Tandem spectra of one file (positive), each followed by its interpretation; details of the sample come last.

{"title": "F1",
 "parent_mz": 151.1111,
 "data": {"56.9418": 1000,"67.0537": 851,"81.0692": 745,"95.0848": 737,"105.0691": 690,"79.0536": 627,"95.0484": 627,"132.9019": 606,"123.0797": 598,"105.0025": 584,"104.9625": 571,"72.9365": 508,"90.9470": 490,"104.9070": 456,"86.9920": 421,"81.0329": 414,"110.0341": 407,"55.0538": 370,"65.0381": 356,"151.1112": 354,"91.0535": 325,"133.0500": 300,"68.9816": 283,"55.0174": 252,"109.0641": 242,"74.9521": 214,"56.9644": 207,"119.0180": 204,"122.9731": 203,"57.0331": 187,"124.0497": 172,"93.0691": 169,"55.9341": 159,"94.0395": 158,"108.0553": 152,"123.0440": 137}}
Composition C10H15O+; not identified further. RT = 12 s.
Peaks:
  55.0174: C3H3O+ (loss of C7H12)
  55.0538: C4H7+ (loss of C6H8O)
  57.0331: C3H5O+ (loss of C7H10)
  65.0381: C5H5+ (loss of C5H10O)
  67.0537: C5H7+ (loss of C5H8O)
  79.0536: C6H7+ (loss of C4H8O)
  81.0329: C5H5O+ (loss of C5H10)
  81.0692: C6H9+ (loss of C4H6O)
  91.0535: C7H7+ (loss of C3H8O)
  93.0691: C7H9+ (loss of C3H6O)
  95.0484: C6H7O+ (loss of C4H8)
  95.0848: C7H11+ (loss of C3H4O)
  105.0691: C8H9+ (loss of C2H6O)
  108.0553: C7H8O+•
  109.0641: C7H9O+ (loss of C3H6)
  123.0797: C8H11O+ (loss of C2H4)
  151.1112: C10H15O+ precursor

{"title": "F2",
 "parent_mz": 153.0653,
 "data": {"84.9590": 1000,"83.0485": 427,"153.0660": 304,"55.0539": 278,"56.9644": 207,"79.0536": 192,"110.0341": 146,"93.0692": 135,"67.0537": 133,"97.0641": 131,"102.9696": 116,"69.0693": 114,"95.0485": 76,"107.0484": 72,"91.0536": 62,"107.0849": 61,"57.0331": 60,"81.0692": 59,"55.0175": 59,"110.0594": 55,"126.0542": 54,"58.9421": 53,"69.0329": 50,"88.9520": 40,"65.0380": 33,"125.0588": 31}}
Tentative composition C7H9N2O2+. This spectrum alone may not be enough to confirm it. RT = 14 s

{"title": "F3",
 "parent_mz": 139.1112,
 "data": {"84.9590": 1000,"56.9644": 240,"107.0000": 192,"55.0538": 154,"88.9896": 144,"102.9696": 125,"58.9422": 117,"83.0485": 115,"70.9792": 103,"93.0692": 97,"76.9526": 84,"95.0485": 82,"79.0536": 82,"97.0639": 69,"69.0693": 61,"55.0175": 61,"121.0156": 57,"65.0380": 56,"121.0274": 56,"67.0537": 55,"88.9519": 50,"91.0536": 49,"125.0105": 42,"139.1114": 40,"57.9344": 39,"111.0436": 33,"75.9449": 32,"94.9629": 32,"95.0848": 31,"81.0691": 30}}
Tentative composition C9H15O+. This spectrum alone may not be enough to confirm it. Much of the strong signal is not assigned to this ion. RT = 47 s

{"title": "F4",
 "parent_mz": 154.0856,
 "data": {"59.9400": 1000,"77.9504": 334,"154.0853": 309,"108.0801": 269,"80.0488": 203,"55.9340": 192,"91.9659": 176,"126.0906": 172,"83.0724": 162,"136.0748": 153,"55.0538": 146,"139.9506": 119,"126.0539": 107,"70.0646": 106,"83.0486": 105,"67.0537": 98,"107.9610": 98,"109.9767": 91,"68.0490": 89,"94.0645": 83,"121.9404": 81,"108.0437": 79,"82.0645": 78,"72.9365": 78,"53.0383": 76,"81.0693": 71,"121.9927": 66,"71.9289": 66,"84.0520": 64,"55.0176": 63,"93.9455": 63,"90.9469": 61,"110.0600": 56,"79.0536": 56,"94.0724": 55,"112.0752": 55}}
Composition C8H12NO2+; not identified further. RT = 47 s

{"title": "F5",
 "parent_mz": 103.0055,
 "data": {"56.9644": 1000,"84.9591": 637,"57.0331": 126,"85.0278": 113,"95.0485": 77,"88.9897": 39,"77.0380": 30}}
Likely inorganic or metal-containing ion. RT = 49 s

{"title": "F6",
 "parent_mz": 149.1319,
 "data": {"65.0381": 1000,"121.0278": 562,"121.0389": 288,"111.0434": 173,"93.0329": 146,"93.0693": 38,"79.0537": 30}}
Tentative composition C11H17+. This spectrum alone may not be enough to confirm it. RT = 51 s

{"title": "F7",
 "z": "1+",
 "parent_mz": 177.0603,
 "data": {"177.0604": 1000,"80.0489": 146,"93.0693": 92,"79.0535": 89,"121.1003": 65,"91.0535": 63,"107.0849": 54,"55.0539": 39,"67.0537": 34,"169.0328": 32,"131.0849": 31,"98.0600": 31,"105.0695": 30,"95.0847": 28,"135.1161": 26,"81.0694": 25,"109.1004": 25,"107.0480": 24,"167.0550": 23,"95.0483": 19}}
Low-mass fragments fit 131.0849 C10H11+, 107.0480 C7H7O+, 105.0695 C8H9+. No formula scored well. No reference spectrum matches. RT = 52 s

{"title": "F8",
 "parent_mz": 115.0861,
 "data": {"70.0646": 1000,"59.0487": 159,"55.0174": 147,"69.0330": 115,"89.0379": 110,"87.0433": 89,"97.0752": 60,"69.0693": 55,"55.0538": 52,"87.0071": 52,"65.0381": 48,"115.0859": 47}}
Likely formula C5H10N2O ([M+H]+, ion C5H11N2O+). RT = 53 s.
Possible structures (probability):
  3-aminopiperidin-2-one, NC1CCCNC1=O as [M+H]+, p=0.37
  prolinamide, NC(=O)C1CCCN1 as [M+H]+, p=0.06
  Ornithine, NCCCC(N)C(=O)O as [M+H-H2O]+, p=0.05
  none of these, p=0.52
Peaks:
  55.0174: C3H3O+ (loss of C2H8N2)
  55.0538: C4H7+ (loss of CH4N2O)
  59.0487: C3H7O+ (loss of C2H4N2)
  69.0330: C4H5O+ (loss of CH6N2)
  70.0646: C4H8N+ (loss of CH3NO)
  97.0752: C5H9N2+ (loss of H2O)
  115.0859: C5H11N2O+ precursor

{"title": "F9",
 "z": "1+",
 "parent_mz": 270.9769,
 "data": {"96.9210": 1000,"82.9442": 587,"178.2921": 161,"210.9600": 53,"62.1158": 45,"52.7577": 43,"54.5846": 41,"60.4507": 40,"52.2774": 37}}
Likely inorganic or metal-containing ion. This scan alone may not settle the call. RT = 58 s

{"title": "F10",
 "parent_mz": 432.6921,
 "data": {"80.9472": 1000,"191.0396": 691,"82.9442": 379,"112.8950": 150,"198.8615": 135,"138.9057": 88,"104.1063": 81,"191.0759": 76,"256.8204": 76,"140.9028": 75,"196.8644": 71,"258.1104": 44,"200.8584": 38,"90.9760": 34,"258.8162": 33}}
Likely inorganic or metal-containing ion. RT = 60 s

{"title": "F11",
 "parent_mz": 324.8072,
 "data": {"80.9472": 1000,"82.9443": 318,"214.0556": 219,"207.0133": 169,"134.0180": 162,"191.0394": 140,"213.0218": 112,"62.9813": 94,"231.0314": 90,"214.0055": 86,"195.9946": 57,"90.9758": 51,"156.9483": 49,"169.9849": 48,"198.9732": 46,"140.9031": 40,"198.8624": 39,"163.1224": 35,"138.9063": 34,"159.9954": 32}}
Likely inorganic or metal-containing ion. This scan alone may not settle the call. RT = 60 s

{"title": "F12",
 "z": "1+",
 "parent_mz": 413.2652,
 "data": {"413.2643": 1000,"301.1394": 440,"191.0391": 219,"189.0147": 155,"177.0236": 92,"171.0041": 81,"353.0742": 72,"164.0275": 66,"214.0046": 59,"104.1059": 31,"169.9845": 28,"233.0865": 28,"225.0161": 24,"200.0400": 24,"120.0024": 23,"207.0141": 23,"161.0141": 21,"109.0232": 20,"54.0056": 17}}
[M+Na]+ of C24H38O4; a weak lead is Diisooctyl phthalate, CC(C)CCCCCOC(=O)c1ccccc1C(=O)OCCCCCC(C)C or something close to it. Class: Benzene and substituted derivatives. RT = 60 s.
Possible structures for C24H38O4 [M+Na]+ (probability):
  Dioctyl Phthalate, CCCCCCCCOC(=O)c1ccccc1C(=O)OCCCCCCCC, p=0.30
  Diisooctyl phthalate, CC(C)CCCCCOC(=O)c1ccccc1C(=O)OCCCCCC(C)C, p=0.22
  none of these, p=0.48
Peaks:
  189.0147: C8H6NaO4+
  301.1394: C16H22NaO4+ (loss of C8H16)
  413.2643: C24H38NaO4+ precursor

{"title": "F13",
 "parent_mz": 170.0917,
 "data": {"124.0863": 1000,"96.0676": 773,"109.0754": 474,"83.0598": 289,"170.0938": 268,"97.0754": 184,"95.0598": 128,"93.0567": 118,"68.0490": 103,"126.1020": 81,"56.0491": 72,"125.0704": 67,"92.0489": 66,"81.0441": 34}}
[M+H]+ of C7H11N3O2; best candidate, uncertain: 3-methylhistidine, Cn1cncc1CC(N)C(=O)O. Class: Carboxylic acids and derivatives. RT = 61 s.
Possible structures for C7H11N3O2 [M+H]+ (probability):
  3-methylhistidine, Cn1cncc1CC(N)C(=O)O, p=0.52
  1-Methyl-L-histidine, Cn1cnc(CC(N)C(=O)O)c1, p=0.39
  none of these, p=0.09
Peaks:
  56.0491: C3H6N+ (loss of C4H6N2O2)
  68.0490: C4H6N+ (loss of C3H6N2O2)
  83.0598: C4H7N2+ (loss of C3H5NO2)
  92.0489: C6H6N+ (loss of CH6N2O2)
  93.0567: C6H7N+•
  95.0598: C5H7N2+ (loss of C2H5NO2)
  97.0754: C5H9N2+ (loss of C2H3NO2)
  109.0754: C6H9N2+ (loss of CH3NO2)
  124.0863: C6H10N3+ (loss of CH2O2)
  125.0704: C6H9N2O+ (loss of CH3NO)
  126.1020: C6H12N3+ (loss of CO2)

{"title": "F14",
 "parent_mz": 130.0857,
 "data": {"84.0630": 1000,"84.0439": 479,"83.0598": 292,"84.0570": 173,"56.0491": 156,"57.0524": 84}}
Likely formula C6H11NO2 ([M+H]+, ion C6H12NO2+). Much of the strong signal is not assigned to this ion. RT = 66 s

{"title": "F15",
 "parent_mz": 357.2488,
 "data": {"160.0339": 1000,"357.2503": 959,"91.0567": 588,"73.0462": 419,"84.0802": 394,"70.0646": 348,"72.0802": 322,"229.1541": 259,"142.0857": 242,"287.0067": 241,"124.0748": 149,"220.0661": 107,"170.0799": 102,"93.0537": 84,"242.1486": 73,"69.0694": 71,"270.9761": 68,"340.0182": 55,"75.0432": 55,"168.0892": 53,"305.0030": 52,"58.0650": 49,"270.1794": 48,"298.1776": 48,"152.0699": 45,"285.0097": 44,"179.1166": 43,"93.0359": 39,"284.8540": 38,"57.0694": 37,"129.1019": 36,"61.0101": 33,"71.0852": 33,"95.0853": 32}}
Low-mass fragments fit 170.0799 C8H12NO3+, 142.0857 C7H12NO2+, 124.0748 C7H10NO+, 93.0537 C3H9O3+, 84.0802 C5H10N+, 75.0432 C3H7O2+, 72.0802 C4H10N+, 70.0646 C4H8N+, 69.0694 C5H9+. Possible markers: 84.0802 (lysine or pipecolate immonium), 70.0646 (proline immonium). No formula scored well. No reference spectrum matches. RT = 70 s

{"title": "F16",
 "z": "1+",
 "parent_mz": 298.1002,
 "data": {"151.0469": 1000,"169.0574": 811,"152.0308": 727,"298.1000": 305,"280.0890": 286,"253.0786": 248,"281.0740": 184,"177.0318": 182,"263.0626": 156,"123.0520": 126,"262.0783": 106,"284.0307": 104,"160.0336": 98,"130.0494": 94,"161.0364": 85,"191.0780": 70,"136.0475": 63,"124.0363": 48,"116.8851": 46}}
[M+Na]+ of C10H17N3O6, probably gamma-Glutamylglutamine, NC(=O)CCC(NC(=O)CCC(N)C(=O)O)C(=O)O. Class: Carboxylic acids and derivatives. RT = 71 s.
Possible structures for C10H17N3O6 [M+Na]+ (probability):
  gamma-Glutamylglutamine, NC(=O)CCC(NC(=O)CCC(N)C(=O)O)C(=O)O, p=0.84
  none of these, p=0.16
Peaks:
  123.0520: C4H8N2NaO+ (loss of C6H9NO5)
  124.0363: C4H7NNaO2+ (loss of C6H10N2O4)
  130.0494: C5H8NO3+ (loss of C5H9N2NaO3)
  136.0475: C4H7N3NaO+ (loss of C6H10O5)
  151.0469: C5H8N2NaO2+ (loss of C5H9NO4)
  152.0308: C5H7NNaO3+ (loss of C5H10N2O3)
  160.0336: C4H6N3O4+ (loss of C6H11NaO2)
  169.0574: C5H10N2NaO3+ (loss of C5H7NO3)
  191.0780: C8H12N2NaO2+ (loss of C2H5NO4)
  253.0786: C9H14N2NaO5+ (loss of CH3NO)
  280.0890: C10H15N3NaO5+ (loss of H2O)
  298.1000: C10H17N3NaO6+ precursor

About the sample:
Species: Homo sapiens
Acquired on: Orbitrap Fusion Lumos
Sample metadata: extract: cold ethanol protein precipitation; method: C18 HSS T3, positive mode; group: suite 2 material C; material: plasma (NIST RM 8231 suite)
Project: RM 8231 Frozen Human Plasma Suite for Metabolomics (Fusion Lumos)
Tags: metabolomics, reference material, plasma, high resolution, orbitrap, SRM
